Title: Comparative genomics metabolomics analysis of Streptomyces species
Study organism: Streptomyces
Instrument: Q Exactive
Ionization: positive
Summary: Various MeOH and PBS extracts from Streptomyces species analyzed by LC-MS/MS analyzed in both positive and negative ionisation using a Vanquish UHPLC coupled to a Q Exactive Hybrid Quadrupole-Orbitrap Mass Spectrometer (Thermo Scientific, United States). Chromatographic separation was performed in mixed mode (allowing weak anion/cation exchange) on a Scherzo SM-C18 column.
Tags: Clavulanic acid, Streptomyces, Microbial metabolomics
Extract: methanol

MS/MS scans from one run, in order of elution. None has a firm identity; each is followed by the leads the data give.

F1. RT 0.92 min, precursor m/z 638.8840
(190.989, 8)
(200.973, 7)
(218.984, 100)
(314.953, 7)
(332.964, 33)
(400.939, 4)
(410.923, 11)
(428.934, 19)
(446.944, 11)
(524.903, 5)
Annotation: Likely inorganic or metal-containing ion.

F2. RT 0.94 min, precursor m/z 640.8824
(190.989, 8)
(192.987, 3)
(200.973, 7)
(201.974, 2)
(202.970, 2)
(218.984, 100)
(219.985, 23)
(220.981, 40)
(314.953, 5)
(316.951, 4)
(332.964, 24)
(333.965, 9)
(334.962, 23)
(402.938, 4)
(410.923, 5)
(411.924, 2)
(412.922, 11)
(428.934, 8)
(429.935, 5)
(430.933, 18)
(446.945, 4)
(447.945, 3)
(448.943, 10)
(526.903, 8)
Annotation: Likely inorganic or metal-containing ion.

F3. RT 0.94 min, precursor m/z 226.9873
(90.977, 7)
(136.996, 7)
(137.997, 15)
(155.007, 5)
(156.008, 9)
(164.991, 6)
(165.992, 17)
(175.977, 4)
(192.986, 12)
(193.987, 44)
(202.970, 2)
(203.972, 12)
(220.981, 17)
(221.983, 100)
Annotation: Likely inorganic or metal-containing ion.

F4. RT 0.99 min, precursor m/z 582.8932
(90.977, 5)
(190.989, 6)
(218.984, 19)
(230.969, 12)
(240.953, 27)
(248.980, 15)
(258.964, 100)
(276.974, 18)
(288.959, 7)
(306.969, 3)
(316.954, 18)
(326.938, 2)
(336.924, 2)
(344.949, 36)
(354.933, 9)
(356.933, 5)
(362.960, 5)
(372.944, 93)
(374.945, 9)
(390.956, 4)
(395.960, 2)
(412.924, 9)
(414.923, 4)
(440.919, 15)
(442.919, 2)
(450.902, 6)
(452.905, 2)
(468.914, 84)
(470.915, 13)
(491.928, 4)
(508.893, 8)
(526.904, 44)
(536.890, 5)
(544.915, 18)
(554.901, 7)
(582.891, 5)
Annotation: Likely inorganic or metal-containing ion.

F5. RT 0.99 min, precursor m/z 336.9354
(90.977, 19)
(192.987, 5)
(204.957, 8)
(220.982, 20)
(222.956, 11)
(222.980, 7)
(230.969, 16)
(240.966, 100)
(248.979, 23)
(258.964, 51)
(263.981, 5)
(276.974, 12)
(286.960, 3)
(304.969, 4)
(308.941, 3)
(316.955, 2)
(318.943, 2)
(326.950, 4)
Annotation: Likely inorganic or metal-containing ion.

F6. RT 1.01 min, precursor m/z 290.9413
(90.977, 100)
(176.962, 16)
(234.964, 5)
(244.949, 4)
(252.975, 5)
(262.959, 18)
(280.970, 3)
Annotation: Likely inorganic or metal-containing ion.

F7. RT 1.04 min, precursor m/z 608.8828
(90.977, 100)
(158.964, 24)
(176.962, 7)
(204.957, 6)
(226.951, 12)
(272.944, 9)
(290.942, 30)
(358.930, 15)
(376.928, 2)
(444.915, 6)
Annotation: Likely inorganic or metal-containing ion.

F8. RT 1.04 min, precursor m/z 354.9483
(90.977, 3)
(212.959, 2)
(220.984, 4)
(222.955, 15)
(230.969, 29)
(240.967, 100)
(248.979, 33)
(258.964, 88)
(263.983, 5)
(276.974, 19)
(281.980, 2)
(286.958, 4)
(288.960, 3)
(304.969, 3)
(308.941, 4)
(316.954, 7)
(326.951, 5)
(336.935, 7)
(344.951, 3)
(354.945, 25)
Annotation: Likely inorganic or metal-containing ion.
